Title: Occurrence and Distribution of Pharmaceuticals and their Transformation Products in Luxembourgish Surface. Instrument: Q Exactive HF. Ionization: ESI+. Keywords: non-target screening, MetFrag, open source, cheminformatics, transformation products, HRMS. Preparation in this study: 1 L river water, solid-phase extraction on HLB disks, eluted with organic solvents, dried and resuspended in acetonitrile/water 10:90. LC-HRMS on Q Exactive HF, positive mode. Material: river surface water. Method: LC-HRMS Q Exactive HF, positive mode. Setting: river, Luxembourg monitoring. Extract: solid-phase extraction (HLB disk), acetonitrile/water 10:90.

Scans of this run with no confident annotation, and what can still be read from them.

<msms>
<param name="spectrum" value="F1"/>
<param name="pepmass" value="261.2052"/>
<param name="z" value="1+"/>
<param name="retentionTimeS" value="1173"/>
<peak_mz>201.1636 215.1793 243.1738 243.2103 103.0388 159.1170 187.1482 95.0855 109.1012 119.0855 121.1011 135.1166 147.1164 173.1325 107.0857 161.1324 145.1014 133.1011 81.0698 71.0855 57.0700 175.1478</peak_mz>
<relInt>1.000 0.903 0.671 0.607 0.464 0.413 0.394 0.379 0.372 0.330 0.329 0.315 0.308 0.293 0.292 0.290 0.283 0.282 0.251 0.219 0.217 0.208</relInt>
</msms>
By mass alone: 103.0388 C4H7O3+, 71.0855 C5H11+, 57.0700 C4H9+.

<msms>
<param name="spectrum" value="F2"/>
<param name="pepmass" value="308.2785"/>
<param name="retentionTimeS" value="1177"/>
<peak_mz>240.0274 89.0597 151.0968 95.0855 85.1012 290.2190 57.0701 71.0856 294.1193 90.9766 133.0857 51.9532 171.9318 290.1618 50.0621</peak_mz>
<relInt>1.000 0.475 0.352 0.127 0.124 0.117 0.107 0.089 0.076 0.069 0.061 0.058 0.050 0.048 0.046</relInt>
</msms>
By mass alone: 95.0855 C7H11+, 89.0597 C4H9O2+, 85.1012 C6H13+, 71.0856 C5H11+, 57.0701 C4H9+. Commonly read as 89.0597 (polyethylene glycol unit), though other structures fit.

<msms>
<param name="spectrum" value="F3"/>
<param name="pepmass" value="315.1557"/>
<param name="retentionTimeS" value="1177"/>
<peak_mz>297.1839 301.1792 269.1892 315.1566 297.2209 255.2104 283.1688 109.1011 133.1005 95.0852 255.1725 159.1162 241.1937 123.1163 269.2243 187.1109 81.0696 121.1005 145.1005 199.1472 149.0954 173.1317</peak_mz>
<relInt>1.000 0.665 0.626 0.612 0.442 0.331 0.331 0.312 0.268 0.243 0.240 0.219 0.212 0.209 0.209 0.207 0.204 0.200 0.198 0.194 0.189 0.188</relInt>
<ion>"" "" "" "C17H24NaO4+ (precursor)" "" "" "" "C8H13+" "C10H13+ (loss of C7H11NaO4)" "C7H11+" "" "C12H15+ (loss of C5H9NaO4)" "" "C9H15+ (loss of C8H9NaO4)" "" "C13H15O+ (loss of C4H9NaO3)" "C6H9+" "C9H13+ (loss of C8H11NaO4)" "C11H13+ (loss of C6H11NaO4)" "C15H19+ (loss of C2H5NaO4)" "C10H13O+ (loss of C7H11NaO3)" "C13H17+ (loss of C4H7NaO4)"</ion>
</msms>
C17H24NaO4+; most likely C17H24O4 as [M+Na]+. No structure assigned. A better scan would help confirm this.

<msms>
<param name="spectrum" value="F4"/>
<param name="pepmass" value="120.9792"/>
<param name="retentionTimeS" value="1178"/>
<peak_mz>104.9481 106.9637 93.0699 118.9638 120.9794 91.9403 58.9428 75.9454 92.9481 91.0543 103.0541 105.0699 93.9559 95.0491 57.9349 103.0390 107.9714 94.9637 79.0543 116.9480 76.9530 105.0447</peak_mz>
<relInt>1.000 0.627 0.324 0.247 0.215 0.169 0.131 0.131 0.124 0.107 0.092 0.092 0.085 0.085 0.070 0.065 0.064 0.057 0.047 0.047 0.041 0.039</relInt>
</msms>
Likely inorganic or metal-containing ion.

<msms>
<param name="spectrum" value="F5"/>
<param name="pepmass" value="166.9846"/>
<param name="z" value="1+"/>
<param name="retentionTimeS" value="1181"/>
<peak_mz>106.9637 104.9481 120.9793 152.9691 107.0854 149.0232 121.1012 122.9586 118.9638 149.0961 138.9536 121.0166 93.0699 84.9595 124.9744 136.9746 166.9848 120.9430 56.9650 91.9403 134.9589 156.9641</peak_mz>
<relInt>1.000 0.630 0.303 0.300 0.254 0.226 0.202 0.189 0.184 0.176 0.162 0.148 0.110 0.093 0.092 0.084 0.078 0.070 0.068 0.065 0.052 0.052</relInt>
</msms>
Likely inorganic or metal-containing ion.

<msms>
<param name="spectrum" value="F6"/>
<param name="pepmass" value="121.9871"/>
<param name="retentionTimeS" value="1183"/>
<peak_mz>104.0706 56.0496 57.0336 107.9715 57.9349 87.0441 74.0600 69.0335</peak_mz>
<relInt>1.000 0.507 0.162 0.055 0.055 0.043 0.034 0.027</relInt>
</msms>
Likely inorganic or metal-containing ion. A better scan would help confirm this.

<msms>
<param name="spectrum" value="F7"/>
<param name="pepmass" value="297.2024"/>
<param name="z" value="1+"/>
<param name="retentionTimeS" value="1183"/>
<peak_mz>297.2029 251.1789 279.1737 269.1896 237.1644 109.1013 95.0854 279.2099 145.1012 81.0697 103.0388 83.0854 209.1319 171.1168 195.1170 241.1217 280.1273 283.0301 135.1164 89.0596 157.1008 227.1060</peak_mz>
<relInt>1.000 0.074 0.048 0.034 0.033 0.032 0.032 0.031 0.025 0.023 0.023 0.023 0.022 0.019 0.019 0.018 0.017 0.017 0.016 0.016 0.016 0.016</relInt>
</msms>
By mass alone: 103.0388 C4H7O3+, 95.0854 C7H11+, 89.0596 C4H9O2+, 83.0854 C6H11+, 81.0697 C6H9+. Commonly read as 89.0596 (polyethylene glycol unit), though other structures fit.

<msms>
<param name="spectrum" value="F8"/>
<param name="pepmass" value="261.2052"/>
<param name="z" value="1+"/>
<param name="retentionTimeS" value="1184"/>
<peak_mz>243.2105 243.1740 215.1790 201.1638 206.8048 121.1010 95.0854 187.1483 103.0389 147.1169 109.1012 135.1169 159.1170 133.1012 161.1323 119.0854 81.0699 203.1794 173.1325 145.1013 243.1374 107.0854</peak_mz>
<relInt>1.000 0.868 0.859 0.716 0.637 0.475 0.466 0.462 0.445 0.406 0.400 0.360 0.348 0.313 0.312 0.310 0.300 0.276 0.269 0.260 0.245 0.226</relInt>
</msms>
By mass alone: 103.0389 C4H7O3+.

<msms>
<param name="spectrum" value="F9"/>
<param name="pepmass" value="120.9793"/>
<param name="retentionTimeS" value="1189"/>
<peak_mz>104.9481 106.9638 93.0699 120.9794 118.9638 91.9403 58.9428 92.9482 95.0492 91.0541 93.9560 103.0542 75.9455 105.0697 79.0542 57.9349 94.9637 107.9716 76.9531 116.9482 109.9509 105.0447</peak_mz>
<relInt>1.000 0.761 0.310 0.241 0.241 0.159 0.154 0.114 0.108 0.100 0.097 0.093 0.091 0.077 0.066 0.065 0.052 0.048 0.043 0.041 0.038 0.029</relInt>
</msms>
Likely inorganic or metal-containing ion.

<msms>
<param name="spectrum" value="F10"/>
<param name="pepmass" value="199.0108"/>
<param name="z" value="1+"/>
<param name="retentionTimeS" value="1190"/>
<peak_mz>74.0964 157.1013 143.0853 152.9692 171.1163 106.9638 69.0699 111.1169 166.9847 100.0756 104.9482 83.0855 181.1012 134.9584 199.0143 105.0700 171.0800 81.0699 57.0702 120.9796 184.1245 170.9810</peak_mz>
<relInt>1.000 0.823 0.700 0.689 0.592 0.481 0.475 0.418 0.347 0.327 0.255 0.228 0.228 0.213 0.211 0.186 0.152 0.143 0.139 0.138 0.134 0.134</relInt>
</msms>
Probably not a sample metabolite as such: nickel adduct ion, NiC4H13O5+.

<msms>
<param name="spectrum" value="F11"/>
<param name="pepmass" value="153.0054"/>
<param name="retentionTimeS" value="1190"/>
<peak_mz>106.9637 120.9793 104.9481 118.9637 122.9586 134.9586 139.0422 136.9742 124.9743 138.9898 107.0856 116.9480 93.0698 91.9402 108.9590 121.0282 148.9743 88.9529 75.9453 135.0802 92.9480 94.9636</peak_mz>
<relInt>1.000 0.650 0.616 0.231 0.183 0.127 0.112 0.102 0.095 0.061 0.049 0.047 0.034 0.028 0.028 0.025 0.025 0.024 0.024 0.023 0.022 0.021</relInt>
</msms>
Likely inorganic or metal-containing ion.

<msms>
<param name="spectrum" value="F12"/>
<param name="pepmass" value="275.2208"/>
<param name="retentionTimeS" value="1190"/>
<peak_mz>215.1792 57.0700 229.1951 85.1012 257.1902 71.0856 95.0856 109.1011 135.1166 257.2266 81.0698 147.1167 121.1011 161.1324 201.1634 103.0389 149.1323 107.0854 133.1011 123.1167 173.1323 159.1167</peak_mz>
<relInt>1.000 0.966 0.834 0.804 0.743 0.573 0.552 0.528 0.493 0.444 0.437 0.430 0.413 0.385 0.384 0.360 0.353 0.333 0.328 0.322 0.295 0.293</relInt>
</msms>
By mass alone: 103.0389 C4H7O3+, 85.1012 C6H13+, 71.0856 C5H11+, 57.0700 C4H9+.

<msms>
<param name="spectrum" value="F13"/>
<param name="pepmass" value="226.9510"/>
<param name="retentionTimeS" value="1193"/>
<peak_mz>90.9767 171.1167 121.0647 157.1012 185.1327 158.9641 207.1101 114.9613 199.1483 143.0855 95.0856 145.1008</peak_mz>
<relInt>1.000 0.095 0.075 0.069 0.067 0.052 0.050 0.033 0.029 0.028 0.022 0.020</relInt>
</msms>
Probably not a sample metabolite as such: salt cluster ion, C3HO4F3Na3+.

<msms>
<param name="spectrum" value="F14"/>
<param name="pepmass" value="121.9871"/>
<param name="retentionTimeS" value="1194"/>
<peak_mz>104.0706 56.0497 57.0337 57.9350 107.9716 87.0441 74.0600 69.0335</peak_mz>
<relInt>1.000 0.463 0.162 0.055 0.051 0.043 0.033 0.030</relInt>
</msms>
Likely inorganic or metal-containing ion. A better scan would help confirm this.

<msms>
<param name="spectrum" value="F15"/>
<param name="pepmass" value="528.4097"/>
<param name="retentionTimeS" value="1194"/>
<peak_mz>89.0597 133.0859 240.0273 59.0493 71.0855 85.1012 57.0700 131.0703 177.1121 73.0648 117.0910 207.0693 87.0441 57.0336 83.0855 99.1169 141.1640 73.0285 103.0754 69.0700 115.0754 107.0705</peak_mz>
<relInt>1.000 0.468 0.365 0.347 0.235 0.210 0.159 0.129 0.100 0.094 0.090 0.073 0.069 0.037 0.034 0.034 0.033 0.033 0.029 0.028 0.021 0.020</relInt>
<ion>"C4H9O2+" "C6H13O3+" "" "C3H7O+" "C5H11+" "C6H13+" "C4H9+" "C6H11O3+" "C8H17O4+" "C4H9O+" "C6H13O2+" "" "C4H7O2+" "" "" "" "" "" "" "" "" ""</ion>
</msms>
Tentatively CCCCCCCCCCOCCOCCOCCOCCOCCOCCOCCOCCO or a related isomer (C26H54O9, [M+NH4]+). Class: Organooxygen compounds.
Ranked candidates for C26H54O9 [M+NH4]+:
- 68% CCCCCCCCCCOCCOCCOCCOCCOCCOCCOCCOCCO
- 32% other

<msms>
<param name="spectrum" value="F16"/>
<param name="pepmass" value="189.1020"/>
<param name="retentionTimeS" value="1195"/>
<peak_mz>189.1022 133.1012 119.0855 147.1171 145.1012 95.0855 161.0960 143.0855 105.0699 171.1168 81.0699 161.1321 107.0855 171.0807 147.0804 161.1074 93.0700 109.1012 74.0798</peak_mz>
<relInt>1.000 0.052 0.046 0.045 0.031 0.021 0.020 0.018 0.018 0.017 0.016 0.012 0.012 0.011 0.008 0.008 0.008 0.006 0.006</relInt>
<ion>"C11H13N2O+ (precursor)" "C10H13+ (loss of CN2O)" "C9H11+ (loss of C2H2N2O)" "" "" "C7H11+ (loss of C4H2N2O)" "" "" "C8H9+ (loss of C3H4N2O)" "" "C6H9+ (loss of C5H4N2O)" "" "C8H11+ (loss of C3H2N2O)" "" "C10H11O+ (loss of CH2N2)" "C10H13N2+ (loss of CO)" "C7H9+ (loss of C4H4N2O)" "" ""</ion>
</msms>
Ion formula probably C11H13N2O+.
Ranked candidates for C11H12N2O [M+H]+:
- 21% Antipyrine, Cc1cc(=O)n(-c2ccccc2)n1C
- 79% other

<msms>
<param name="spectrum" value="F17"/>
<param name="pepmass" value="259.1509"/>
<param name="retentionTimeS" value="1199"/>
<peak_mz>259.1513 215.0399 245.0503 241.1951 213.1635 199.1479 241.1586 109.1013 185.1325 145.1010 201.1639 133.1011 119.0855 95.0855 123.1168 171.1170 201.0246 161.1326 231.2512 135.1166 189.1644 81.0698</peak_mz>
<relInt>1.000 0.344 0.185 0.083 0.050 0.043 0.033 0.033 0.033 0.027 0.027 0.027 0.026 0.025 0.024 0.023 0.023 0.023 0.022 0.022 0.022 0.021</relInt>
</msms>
By mass alone: 171.1170 C13H15+, 161.1326 C12H17+, 145.1010 C11H13+, 135.1166 C10H15+, 133.1011 C10H13+, 123.1168 C9H15+, 119.0855 C9H11+, 109.1013 C8H13+, 95.0855 C7H11+, 81.0698 C6H9+.

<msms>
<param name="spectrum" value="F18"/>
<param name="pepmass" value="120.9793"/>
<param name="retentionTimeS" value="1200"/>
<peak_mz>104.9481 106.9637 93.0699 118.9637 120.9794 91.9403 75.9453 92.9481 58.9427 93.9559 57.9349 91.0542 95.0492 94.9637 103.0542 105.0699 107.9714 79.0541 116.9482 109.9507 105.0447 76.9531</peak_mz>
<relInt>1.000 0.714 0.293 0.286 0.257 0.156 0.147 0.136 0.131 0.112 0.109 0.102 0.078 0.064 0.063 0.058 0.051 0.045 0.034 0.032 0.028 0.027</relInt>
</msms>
Likely inorganic or metal-containing ion.

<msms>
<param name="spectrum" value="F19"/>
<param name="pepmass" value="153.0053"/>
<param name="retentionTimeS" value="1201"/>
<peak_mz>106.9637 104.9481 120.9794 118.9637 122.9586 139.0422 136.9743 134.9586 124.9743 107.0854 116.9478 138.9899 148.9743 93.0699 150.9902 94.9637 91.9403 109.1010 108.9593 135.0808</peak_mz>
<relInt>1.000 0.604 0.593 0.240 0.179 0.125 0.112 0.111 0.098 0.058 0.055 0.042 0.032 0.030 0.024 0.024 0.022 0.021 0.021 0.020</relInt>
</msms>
Likely inorganic or metal-containing ion.

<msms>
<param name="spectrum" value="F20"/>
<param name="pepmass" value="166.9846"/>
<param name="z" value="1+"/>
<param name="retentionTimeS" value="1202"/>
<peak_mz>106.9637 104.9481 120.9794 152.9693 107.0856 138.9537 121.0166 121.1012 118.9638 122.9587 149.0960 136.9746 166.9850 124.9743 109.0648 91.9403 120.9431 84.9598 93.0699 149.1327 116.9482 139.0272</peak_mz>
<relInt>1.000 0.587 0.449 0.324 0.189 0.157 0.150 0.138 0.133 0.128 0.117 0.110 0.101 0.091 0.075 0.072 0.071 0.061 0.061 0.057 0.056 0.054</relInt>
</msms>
Likely inorganic or metal-containing ion.

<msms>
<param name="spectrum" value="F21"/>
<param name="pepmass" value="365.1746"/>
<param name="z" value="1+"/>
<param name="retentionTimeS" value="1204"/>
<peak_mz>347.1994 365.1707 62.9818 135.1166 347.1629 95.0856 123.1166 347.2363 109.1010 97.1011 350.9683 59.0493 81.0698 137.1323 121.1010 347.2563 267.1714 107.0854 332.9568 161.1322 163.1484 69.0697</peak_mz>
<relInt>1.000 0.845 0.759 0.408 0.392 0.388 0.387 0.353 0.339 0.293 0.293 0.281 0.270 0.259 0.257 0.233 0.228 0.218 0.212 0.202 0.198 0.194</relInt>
<ion>"" "C23H25O4+ (precursor)" "" "C10H15+" "C23H23O3+ (loss of H2O)" "C7H11+" "C9H15+" "" "C8H13+" "C7H13+" "" "C3H7O+" "C6H9+" "C10H17+" "C9H13+" "" "" "C8H11+" "" "C12H17+" "C12H19+" "C5H9+"</ion>
</msms>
Ion formula probably C23H25O4+.

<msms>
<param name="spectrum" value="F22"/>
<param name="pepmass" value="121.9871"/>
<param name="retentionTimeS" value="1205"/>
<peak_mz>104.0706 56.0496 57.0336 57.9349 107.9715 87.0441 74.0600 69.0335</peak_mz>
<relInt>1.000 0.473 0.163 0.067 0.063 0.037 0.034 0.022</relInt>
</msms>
Likely inorganic or metal-containing ion. A better scan would help confirm this.
